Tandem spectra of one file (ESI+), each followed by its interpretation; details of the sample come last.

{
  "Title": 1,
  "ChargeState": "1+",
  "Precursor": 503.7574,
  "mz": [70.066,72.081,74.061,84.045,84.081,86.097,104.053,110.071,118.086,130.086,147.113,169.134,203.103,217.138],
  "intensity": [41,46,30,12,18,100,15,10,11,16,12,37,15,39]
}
Low-mass fragments fit 169.134 C9H17N2O+, 147.113 C6H15N2O2+, 118.086 C5H12NO2+, 110.071 C5H8N3+, 86.097 C5H12N+, 84.081 C5H10N+, 84.045 C4H6NO+, 74.061 C3H8NO+, 72.081 C4H10N+, 70.066 C4H8N+. Commonly read as 86.097 (leucine or isoleucine immonium), 84.081 (lysine or pipecolate immonium), 70.066 (proline immonium), though other structures fit. Observed at 0.8 min.

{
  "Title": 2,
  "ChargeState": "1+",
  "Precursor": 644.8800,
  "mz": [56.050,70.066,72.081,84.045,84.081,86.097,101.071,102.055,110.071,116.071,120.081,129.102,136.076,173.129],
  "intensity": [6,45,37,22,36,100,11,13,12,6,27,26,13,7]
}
Low-mass fragments fit 173.129 C8H17N2O2+, 129.102 C6H13N2O+, 120.081 C8H10N+, 116.071 C5H10NO2+, 110.071 C5H8N3+, 102.055 C4H8NO2+, 101.071 C4H9N2O+, 86.097 C5H12N+, 84.081 C5H10N+, 84.045 C4H6NO+, 72.081 C4H10N+, 70.066 C4H8N+, 56.050 C3H6N+. Commonly read as 120.081 (phenylalanine immonium), 86.097 (leucine or isoleucine immonium), 84.081 (lysine or pipecolate immonium), though other structures fit. Observed at 4.1 min.

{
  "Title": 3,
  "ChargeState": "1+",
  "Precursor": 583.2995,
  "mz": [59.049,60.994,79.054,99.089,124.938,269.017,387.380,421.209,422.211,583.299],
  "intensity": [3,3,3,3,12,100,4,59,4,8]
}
Tentative formulas, best first: C25H48N2O11P+, score 0.44; C30H44N2NaO8+, score 0.26. Observed at 8.3 min.

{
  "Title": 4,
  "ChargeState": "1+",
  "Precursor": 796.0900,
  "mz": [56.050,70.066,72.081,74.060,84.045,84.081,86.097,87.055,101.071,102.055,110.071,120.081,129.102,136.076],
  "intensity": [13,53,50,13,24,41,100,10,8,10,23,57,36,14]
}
Low-mass fragments fit 129.102 C6H13N2O+, 120.081 C8H10N+, 110.071 C5H8N3+, 102.055 C4H8NO2+, 101.071 C4H9N2O+, 87.055 C3H7N2O+, 86.097 C5H12N+, 84.081 C5H10N+, 84.045 C4H6NO+, 74.060 C3H8NO+, 72.081 C4H10N+, 70.066 C4H8N+, 56.050 C3H6N+. Commonly read as 120.081 (phenylalanine immonium), 110.071 (histidine immonium), 86.097 (leucine or isoleucine immonium), though other structures fit. Observed at 4.2 min.

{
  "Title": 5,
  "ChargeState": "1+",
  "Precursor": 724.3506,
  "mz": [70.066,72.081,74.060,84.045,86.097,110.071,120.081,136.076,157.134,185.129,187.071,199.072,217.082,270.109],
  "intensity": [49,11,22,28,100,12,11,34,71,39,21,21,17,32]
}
Tentative composition C32H50N7O12+. Another ion of the same compound would help confirm this. (p = 0.64). Observed at 2.4 min.
Peak assignments: 70.066 C4H8N+; 72.081 C4H10N+; 74.060 C3H8NO+; 84.045 C4H6NO+; 86.097 C5H12N+; 110.071 C5H8N3+; 120.081 C8H10N+; 136.076 C8H10NO+; 157.134 C8H17N2O+; 185.129 C9H17N2O2+; 187.071 C7H11N2O4+; 217.082 C8H13N2O5+

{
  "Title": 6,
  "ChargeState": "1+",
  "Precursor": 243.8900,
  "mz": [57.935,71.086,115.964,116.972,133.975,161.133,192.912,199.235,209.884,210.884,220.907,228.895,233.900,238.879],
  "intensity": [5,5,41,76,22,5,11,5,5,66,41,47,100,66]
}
Reads as inorganic or metal-containing ion. (p = 0.80). Observed at 6.8 min.

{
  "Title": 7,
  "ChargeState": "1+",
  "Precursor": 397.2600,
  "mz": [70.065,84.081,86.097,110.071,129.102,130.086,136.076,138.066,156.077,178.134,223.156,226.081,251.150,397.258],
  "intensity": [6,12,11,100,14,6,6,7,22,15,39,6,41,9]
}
Low-mass fragments fit 156.077 C6H10N3O2+, 138.066 C6H8N3O+, 136.076 C8H10NO+, 130.086 C6H12NO2+, 110.071 C5H8N3+, 86.097 C5H12N+, 84.081 C5H10N+, 70.065 C4H8N+. Commonly read as 110.071 (histidine immonium), though other structures fit. Tentative formulas, best first: C23H33N4O2+, score 0.33. Observed at 0.3 min.

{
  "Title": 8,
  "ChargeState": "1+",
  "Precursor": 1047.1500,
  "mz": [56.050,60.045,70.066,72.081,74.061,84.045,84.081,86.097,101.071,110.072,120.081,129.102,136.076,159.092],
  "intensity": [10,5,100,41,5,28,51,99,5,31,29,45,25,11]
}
Low-mass fragments fit 159.092 C10H11N2+, 136.076 C8H10NO+, 129.102 C6H13N2O+, 120.081 C8H10N+, 110.072 C5H8N3+, 101.071 C4H9N2O+, 86.097 C5H12N+, 84.081 C5H10N+, 84.045 C4H6NO+, 74.061 C3H8NO+, 72.081 C4H10N+, 70.066 C4H8N+, 60.045 C2H6NO+, 56.050 C3H6N+. Commonly read as 136.076 (tyrosine immonium), 120.081 (phenylalanine immonium), 110.072 (histidine immonium), though other structures fit. Observed at 4.5 min.

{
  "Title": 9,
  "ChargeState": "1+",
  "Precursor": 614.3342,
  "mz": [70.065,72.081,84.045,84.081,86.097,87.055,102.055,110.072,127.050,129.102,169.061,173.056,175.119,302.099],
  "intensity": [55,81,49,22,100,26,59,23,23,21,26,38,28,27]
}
Low-mass fragments fit 173.056 C6H9N2O4+, 169.061 C7H9N2O3+, 127.050 C5H7N2O2+, 102.055 C4H8NO2+, 87.055 C3H7N2O+, 86.097 C5H12N+, 84.081 C5H10N+, 84.045 C4H6NO+, 72.081 C4H10N+, 70.065 C4H8N+. Commonly read as 86.097 (leucine or isoleucine immonium), 84.081 (lysine or pipecolate immonium), 84.045 (glutamate or glutamine fragment), though other structures fit. Observed at 2.5 min.

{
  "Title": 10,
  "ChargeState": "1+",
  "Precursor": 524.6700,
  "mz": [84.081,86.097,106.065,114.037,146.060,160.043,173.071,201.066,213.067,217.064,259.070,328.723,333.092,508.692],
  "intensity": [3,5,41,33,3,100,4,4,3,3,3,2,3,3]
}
Low-mass fragments fit 106.065 C7H8N+, 86.097 C5H12N+. Observed at 4.9 min.

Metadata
Species: Mus musculus
Acquired on: Q Exactive
Sample: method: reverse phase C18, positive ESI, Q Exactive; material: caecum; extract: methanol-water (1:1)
Project: ABX 3D Mouse Plates 1-16
Keywords: 3DMouse
MassIVE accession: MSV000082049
